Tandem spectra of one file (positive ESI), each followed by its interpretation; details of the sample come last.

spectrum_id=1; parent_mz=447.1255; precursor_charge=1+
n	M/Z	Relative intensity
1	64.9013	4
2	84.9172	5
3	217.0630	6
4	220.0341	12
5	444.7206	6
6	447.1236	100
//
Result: Ion formula probably C20H24NaO10+. Estimated probability 0.87. RT 178 s.
Fragment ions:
  447.1236: C20H24NaO10+ (precursor)
  220.0341: C9H9NaO5+•
  217.0630: C14H10NaO+

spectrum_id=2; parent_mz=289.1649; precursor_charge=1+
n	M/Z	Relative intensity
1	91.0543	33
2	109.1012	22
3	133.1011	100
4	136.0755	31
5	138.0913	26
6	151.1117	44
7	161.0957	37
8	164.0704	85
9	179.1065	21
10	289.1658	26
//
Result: Ion C14H25O6+, likely [M+H]+ of C14H24O6; structure open. Estimated probability 0.84. RT 185 s.
Fragment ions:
  289.1658: C14H25O6+ (precursor)
  179.1065: C11H15O2+ (C3H10O4 lost)
  161.0957: C11H13O+ (C3H12O5 lost)
  151.1117: C10H15O+ (C4H10O5 lost)
  133.1011: C10H13+ (C4H12O6 lost)
  109.1012: C8H13+ (C6H12O6 lost)
  91.0543: C7H7+ (C7H18O6 lost)

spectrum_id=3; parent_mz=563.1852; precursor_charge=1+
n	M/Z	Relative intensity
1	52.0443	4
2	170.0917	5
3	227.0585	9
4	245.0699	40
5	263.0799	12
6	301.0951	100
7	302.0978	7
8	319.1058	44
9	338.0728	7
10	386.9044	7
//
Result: Tentative formulas, best first: C22H37NaO13P+ (score 0.32, explains 89%). Fragments with one fitting formula: 170.0917 C7H12N3O2+. RT 187 s.

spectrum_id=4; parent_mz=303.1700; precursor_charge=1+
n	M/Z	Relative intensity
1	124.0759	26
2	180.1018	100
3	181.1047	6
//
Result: Ion formula probably C17H23N2O3+. Estimated probability 0.53. RT 191 s.
Fragment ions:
  180.1018: C10H14NO2+ (C7H9NO lost)
  124.0759: C7H10NO+ (C10H13NO2 lost)

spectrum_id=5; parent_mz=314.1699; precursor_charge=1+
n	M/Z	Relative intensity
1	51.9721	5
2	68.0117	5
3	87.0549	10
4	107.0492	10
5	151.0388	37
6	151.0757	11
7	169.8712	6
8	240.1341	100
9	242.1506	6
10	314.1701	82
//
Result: Fragments with one fitting formula: 151.0757 C9H11O2+, 107.0492 C7H7O+, 87.0549 C3H7N2O+. RT 194 s.

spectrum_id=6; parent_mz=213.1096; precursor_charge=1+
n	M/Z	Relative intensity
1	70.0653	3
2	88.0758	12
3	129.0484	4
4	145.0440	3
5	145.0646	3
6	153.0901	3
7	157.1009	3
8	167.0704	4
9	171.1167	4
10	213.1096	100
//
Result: Fragments with one fitting formula: 167.0704 C9H11O3+, 88.0758 C4H10NO+, 70.0653 C4H8N+. Commonly read as 70.0653 (proline immonium), though other structures fit. RT 197 s.

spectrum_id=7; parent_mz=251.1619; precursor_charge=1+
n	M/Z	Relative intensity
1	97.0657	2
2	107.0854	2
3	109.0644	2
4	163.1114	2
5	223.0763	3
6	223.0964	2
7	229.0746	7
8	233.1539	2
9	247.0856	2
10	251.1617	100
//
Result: Fragments with one fitting formula: 163.1114 C11H15O+. RT 208 s.

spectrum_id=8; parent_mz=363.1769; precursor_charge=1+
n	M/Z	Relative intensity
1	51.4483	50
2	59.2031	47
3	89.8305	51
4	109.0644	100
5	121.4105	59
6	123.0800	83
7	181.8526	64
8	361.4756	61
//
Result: Ion formula probably C18H28NaO6+. Another ion of the same compound would help confirm this. Much of the strong signal is not assigned to this ion. RT 208 s.

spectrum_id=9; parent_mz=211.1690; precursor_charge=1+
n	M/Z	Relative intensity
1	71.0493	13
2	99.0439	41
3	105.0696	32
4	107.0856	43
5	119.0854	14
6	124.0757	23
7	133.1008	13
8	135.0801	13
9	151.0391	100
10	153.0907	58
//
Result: Ion C13H23O2+, likely [M+H]+ of C13H22O2; structure open. Estimated probability 1.00. RT 209 s.
Fragment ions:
  153.0907: C9H13O2+ (C4H10 lost)
  133.1008: C10H13+ (C3H10O2 lost)
  107.0856: C8H11+ (C5H12O2 lost)
  105.0696: C8H9+ (C5H14O2 lost)
  99.0439: C5H7O2+ (C8H16 lost)
  71.0493: C4H7O+ (C9H16O lost)

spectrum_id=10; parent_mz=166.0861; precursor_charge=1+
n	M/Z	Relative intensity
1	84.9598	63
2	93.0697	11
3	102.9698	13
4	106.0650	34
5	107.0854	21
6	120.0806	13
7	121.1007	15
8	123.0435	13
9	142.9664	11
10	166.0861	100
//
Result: Ion C9H12NO2+, likely [M+H]+ of C9H11NO2; structure open. RT 211 s.

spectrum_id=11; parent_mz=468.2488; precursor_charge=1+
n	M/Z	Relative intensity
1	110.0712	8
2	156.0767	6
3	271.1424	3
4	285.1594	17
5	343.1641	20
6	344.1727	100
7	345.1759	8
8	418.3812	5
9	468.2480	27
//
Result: Tentative formulas, best first: C26H34N3O5+ (score 0.82, explains 84%). The first would be C26H33N3O5 as [M+H]+. Assuming C26H34N3O5+: main product ions: 343.1641 C19H23N2O4+, 285.1594 C17H21N2O2+, 156.0767 C6H10N3O2+, 110.0712 C5H8N3+. RT 213 s.

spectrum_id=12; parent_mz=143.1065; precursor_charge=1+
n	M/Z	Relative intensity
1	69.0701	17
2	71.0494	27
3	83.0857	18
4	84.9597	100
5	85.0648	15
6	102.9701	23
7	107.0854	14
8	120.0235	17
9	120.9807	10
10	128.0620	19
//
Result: Ion formula C8H15O2+; adduct and structure open. Much of the strong signal is not assigned to this ion. RT 215 s.

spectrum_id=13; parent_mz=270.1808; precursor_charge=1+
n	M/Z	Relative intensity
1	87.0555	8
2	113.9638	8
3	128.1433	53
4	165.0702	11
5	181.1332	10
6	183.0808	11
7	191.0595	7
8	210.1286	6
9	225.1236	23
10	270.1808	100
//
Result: Tentative formulas, best first: C13H24N3O3+ (score 0.21, explains 44%). Precursor loses C2H7N to 225.1236. Fragments with one fitting formula: 128.1433 C8H18N+, 87.0555 C3H7N2O+. RT 217 s.

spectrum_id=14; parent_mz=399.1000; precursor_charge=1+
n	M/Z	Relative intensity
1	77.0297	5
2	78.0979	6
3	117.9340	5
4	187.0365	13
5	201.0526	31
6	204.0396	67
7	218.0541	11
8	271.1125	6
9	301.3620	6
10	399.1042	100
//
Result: Tentative formulas, best first: C14H20N2NaO10+ (score 0.69, explains 67%). The first would be C14H20N2O10 as [M+Na]+. Assuming C14H20N2NaO10+: peaks explained: 201.0526 C10H10NaO3+, 187.0365 C9H8NaO3+. RT 219 s.

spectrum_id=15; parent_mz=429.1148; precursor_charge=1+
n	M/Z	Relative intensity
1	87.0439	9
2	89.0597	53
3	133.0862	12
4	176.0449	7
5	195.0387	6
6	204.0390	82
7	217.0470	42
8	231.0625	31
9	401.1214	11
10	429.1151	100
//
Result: Ion formula probably C20H22NaO9+. Estimated probability 0.85. RT 220 s.
Fragment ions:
  429.1151: C20H22NaO9+ (precursor)
  401.1214: C19H22NaO8+ (CO lost)
  231.0625: C11H12NaO4+ (C9H10O5 lost)
  217.0470: C10H10NaO4+
  204.0390: C9H9NaO4+•
  133.0862: C6H13O3+
  89.0597: C4H9O2+
  87.0439: C4H7O2+

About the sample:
Organism or sample type: Homo sapiens
Acquired on: Q Exactive
Run details: extract: ethanol-water (9:1); method: C18 reverse phase, positive mode, Q Exactive; material: stool; time: visit 1; treatment: sleep restriction/sleep loss
Data set: ONR Primary - Stool
Tags: metabolomics, GNPS, Humans, Sleep
